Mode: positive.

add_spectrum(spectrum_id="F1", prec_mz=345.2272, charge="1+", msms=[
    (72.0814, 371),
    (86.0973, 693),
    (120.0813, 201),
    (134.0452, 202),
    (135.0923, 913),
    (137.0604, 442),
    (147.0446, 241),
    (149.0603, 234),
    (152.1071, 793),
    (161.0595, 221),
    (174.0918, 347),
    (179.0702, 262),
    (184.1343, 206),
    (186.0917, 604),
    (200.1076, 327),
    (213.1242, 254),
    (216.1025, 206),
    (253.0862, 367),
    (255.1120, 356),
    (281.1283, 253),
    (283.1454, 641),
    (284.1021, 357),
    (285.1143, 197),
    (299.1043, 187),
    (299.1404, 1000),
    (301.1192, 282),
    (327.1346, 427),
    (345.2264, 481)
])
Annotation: By mass alone: 135.0923 C8H11N2+, 86.0973 C5H12N+, 72.0814 C4H10N+. No confident formula. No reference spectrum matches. Retention time: 627 s.

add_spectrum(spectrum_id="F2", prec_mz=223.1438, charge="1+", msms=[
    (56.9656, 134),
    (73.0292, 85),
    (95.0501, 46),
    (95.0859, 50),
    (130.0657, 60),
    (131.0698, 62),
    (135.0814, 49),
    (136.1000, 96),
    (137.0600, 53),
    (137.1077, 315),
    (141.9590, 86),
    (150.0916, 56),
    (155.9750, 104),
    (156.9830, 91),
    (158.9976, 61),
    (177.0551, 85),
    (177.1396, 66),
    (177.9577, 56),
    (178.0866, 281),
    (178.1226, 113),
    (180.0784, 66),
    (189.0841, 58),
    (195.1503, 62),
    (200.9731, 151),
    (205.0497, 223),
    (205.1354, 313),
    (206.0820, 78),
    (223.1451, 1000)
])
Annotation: Neutral losses: H2O to 205.1354, CH3NO to 178.1226, C2H7N to 178.0866, CH2O2 to 177.1396. Ion formula probably C12H19N2O2+. Retention time: 628 s.

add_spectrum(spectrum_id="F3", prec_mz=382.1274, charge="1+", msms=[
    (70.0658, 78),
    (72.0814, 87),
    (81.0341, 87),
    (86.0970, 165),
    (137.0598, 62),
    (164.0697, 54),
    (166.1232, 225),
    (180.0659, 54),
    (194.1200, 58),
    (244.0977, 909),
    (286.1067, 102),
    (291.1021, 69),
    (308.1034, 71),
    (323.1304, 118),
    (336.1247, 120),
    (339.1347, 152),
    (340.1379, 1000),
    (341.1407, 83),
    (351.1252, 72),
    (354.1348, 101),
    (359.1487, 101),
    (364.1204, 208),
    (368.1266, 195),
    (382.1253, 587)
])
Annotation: Neutral losses: CO to 354.1348, CH2O2 to 336.1247. By mass alone: 166.1232 C10H16NO+, 86.0970 C5H12N+, 72.0814 C4H10N+. No confident formula. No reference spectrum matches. Retention time: 628 s.

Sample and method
Source given for the study: cereal vinegar sediment (food)
Acquired on: Q Exactive HF-X
Sample: material: cereal vinegar sediment; extract: 80% methanol; method: positive mode, HSS T3, Q Exactive HF-X
Data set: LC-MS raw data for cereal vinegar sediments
